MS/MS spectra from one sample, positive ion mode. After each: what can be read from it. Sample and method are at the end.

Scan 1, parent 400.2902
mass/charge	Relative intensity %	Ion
89.060	100.0	C4H9O2+
133.086	80.2	C6H13O3+
87.044	10.7	C4H7O2+
239.149	10.7	C10H23O6+
177.112	10.3	C8H17O4+
80.055	7.9
59.049	6.5	C3H7O+
102.068	5.7
73.065	5.6	C4H9O+
124.081	5.0
55.055	3.9
73.028	3.5
107.070	3.4
131.071	3.3
103.076	3.1
382.134	2.5
382.169	2.1
255.075	2.1
Identity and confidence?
Best ion formula, uncertain: C18H42NO8+. Elutes at 15.1 min.

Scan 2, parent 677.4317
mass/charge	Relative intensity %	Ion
89.060	100.0	C4H9O2+
133.086	37.3	C6H13O3+
87.044	27.1	C4H7O2+
59.049	6.7	C3H7O+
131.070	4.1	C6H11O3+
177.113	3.7
73.065	2.7
117.091	2.5
73.029	2.3
103.076	2.2
129.091	2.1
What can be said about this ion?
Best ion formula, uncertain: C31H65O15+. Elutes at 14.9 min.

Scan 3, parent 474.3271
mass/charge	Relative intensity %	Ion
87.044	100.0	C4H7O2+
89.060	40.8	C4H9O2+
101.060	28.0	C5H9O2+
133.086	25.4	C6H13O3+
59.049	20.6	C3H7O+
83.049	13.3	C5H7O+
141.091	12.1	C8H13O2+
127.075	11.2	C7H11O2+
73.029	9.7	C3H5O2+
145.086	8.7	C7H13O3+
131.070	8.3	C6H11O3+
103.076	8.2	C5H11O2+
215.128	8.2	C11H19O4+
175.097	6.0	C8H15O4+
147.102	5.5	C7H15O3+
109.065	4.9	C7H9O+
143.070	4.3	C7H11O3+
115.076	3.6
103.039	3.4
131.107	3.3
291.181	3.2
73.065	3.2
Which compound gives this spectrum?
Best ion formula, uncertain: C21H48NO10+. Elutes at 15.0 min.
Structure candidates for C21H44O10 [M+NH4]+, most likely first: CCCOCCOCCOCCOCCOCCOCCOCCOCCOCCO: 0.20 | CC(C)C(O)COCCOCCOCCOCCOCCOCCOCCOCCO: 0.04 | CC(C)OCCOCCOCCOCCOCCOCCOCCOCCOCCO: 0.03 | CCCC(O)COCCOCCOCCOCCOCCOCCOCCOCCO: 0.03 | not listed: 0.70

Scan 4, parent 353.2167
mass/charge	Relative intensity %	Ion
73.029	100.0	C3H5O2+
99.044	60.9	C5H7O2+
117.055	48.1	C5H9O3+
113.060	40.9	C6H9O2+
161.081	26.0	C7H13O4+
89.060	20.0	C4H9O2+
59.049	19.9	C3H7O+
131.070	15.3	C6H11O3+
87.044	12.2	C4H7O2+
127.076	6.2	C7H11O2+
289.143	6.0
335.128	4.7
163.076	4.6	C10H11O2+
55.018	4.5	C3H3O+
107.086	4.5	C8H11+
189.128	4.3	C13H17O+
335.166	4.3
97.065	4.0	C6H9O+
229.122	4.0
207.113	4.0
219.138	3.9
307.135	3.9
What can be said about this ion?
Best ion formula, uncertain: C16H33O8+. Elutes at 14.1 min.
Structure candidates for C16H32O8 [M+H]+, most likely first: COC(=O)COCCOCCOCCOCCOCCOC(C)C: 0.12 | CC(C)OCCOCCOCCOCCOCCOCCC(=O)O: 0.04 | not listed: 0.84

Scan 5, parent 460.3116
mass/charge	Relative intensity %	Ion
87.044	100.0	C4H7O2+
89.060	34.4	C4H9O2+
101.060	20.2	C5H9O2+
131.070	14.4	C6H11O3+
133.086	13.4	C6H13O3+
59.049	12.7	C3H7O+
83.049	12.6	C5H7O+
73.029	11.2	C3H5O2+
127.076	10.1	C7H11O2+
141.091	9.9	C8H13O2+
103.075	7.3	C5H11O2+
215.128	5.5	C11H19O4+
87.081	5.4	C5H11O+
201.112	4.7	C10H17O4+
143.070	4.4	C7H11O3+
171.102	4.1	C9H15O3+
109.065	3.9
147.102	3.8
145.086	3.8
189.113	3.5
73.065	3.2
177.112	3.0
What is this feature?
[M+NH4]+ of C20H42O10; a weak lead is OCCOCCOCCOCCOCCCCOCCOCCOCCOCCO or something close to it. Elutes at 14.3 min.

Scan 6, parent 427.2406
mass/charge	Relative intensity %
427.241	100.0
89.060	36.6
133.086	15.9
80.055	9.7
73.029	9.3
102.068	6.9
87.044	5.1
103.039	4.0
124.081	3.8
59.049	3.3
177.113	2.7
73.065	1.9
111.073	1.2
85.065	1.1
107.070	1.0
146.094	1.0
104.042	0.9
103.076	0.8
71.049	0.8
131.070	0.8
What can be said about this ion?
Small ions: 133.086 C6H13O3+, 103.039 C4H7O3+, 89.060 C4H9O2+, 87.044 C4H7O2+, 73.065 C4H9O+, 73.029 C3H5O2+, 59.049 C3H7O+. No confident formula. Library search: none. Elutes at 15.3 min.

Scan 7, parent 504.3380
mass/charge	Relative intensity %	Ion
87.044	100.0	C4H7O2+
89.060	41.2	C4H9O2+
101.060	23.4	C5H9O2+
133.086	22.3	C6H13O3+
127.076	12.2	C7H11O2+
59.049	11.6	C3H7O+
83.049	9.6	C5H7O+
131.070	8.8	C6H11O3+
73.029	8.1	C3H5O2+
103.075	7.5	C5H11O2+
145.086	5.5	C7H13O3+
141.091	5.0	C8H13O2+
109.065	3.8
147.102	3.6
73.065	3.5
171.102	3.5
175.097	2.7
85.065	2.6
177.112	2.5
103.039	2.4
115.076	2.2
113.060	2.1
Annotation?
Best ion formula, uncertain: C22H50NO11+. This spectrum alone may not be enough to confirm it. Elutes at 14.3 min.

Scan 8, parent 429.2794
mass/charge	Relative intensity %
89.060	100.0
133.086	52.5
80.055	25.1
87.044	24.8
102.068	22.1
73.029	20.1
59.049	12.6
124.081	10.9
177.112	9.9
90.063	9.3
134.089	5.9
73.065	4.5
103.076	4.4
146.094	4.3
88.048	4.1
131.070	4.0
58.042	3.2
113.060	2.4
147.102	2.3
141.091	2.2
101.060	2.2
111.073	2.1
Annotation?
Small ions: 133.086 C6H13O3+, 89.060 C4H9O2+, 87.044 C4H7O2+, 73.029 C3H5O2+, 59.049 C3H7O+. No confident formula. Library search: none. Elutes at 14.8 min.

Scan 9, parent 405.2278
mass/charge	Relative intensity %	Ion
405.223	100.0	C23H33O6+ precursor
89.060	77.2
80.055	48.8
133.086	41.6
73.029	38.9	C3H5O2+
102.068	34.7
124.081	17.1
59.049	13.7	C3H7O+
87.044	13.5	C4H7O2+
387.179	11.0
177.112	10.4
373.220	10.0
58.042	5.4
341.176	5.4	C21H25O4+ (C2H8O2 lost)
87.063	4.8
359.186	4.6	C21H27O5+ (C2H6O lost)
145.102	4.4	C11H13+
161.096	4.4	C11H13O+
85.065	4.2	C5H9O+
119.086	4.2	C9H11+
387.214	4.0
95.049	3.9	C6H7O+
Best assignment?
Best ion formula, uncertain: C23H33O6+. Elutes at 15.2 min.

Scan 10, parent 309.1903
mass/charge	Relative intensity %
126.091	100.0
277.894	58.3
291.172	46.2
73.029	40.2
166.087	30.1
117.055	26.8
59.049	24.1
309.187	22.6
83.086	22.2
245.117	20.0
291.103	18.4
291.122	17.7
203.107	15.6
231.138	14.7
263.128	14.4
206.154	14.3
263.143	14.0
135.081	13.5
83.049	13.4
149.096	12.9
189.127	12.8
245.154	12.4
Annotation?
Small ions: 149.096 C10H13O+, 135.081 C9H11O+, 126.091 C7H12NO+, 117.055 C5H9O3+, 83.086 C6H11+, 83.049 C5H7O+, 73.029 C3H5O2+, 59.049 C3H7O+. No confident formula. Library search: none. Elutes at 13.9 min.

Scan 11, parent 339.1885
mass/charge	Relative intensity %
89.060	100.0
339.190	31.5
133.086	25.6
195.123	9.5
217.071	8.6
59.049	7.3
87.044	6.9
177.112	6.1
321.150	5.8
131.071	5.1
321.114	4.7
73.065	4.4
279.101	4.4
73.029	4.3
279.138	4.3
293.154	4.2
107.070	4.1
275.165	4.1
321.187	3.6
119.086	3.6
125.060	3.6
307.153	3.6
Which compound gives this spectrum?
Small ions: 133.086 C6H13O3+, 131.071 C6H11O3+, 89.060 C4H9O2+, 87.044 C4H7O2+, 59.049 C3H7O+. No confident formula. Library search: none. Elutes at 14.9 min.

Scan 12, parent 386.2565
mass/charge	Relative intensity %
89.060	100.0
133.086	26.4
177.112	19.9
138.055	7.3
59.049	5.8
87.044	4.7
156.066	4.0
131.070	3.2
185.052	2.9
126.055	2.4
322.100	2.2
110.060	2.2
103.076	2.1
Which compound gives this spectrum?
Small ions: 138.055 C7H8NO2+, 133.086 C6H13O3+, 89.060 C4H9O2+, 59.049 C3H7O+. No confident formula. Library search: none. Elutes at 14.1 min.

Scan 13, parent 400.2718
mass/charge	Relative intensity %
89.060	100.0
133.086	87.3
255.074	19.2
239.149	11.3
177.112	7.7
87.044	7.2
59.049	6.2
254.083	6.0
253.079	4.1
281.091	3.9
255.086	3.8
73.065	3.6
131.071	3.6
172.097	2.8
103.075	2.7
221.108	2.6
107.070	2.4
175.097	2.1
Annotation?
Small ions: 89.060 C4H9O2+, 87.044 C4H7O2+, 59.049 C3H7O+. No confident formula. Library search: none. Elutes at 15.0 min.

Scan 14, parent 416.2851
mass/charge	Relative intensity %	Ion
87.044	100.0	C4H7O2+
89.060	37.6	C4H9O2+
101.060	26.4	C5H9O2+
133.086	23.4	C6H13O3+
59.049	18.0	C3H7O+
83.049	13.2	C5H7O+
175.097	13.0	C8H15O4+
127.075	13.0	C7H11O2+
145.086	11.6	C7H13O3+
131.070	11.5	C6H11O3+
215.128	11.3	C11H19O4+
73.028	10.8	C3H5O2+
141.091	10.7	C8H13O2+
103.075	9.1	C5H11O2+
291.180	8.7
143.070	7.7	C7H11O3+
109.065	7.3	C7H9O+
87.081	5.5	C5H11O+
147.102	5.5	C7H15O3+
103.039	5.2	C4H7O3+
131.107	4.9	C7H15O2+
115.076	3.7
Annotation?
Ion C18H42NO9+, likely [M+NH4]+ of C18H38O9; structure open. Elutes at 14.1 min.
Structure candidates for C18H38O9 [M+NH4]+, most likely first: OCCOCCOCCOCCCOCCCOCCOCCOCCO: 0.38 | not listed: 0.62

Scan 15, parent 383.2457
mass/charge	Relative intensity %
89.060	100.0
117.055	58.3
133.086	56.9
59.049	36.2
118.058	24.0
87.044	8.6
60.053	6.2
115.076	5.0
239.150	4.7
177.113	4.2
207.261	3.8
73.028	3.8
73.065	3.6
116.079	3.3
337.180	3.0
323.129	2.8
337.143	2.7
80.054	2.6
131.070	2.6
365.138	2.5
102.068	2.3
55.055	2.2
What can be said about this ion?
Small ions: 133.086 C6H13O3+, 117.055 C5H9O3+, 89.060 C4H9O2+, 87.044 C4H7O2+, 59.049 C3H7O+. No confident formula. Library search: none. Elutes at 15.0 min.

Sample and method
Acquired on: Q Exactive HF
Study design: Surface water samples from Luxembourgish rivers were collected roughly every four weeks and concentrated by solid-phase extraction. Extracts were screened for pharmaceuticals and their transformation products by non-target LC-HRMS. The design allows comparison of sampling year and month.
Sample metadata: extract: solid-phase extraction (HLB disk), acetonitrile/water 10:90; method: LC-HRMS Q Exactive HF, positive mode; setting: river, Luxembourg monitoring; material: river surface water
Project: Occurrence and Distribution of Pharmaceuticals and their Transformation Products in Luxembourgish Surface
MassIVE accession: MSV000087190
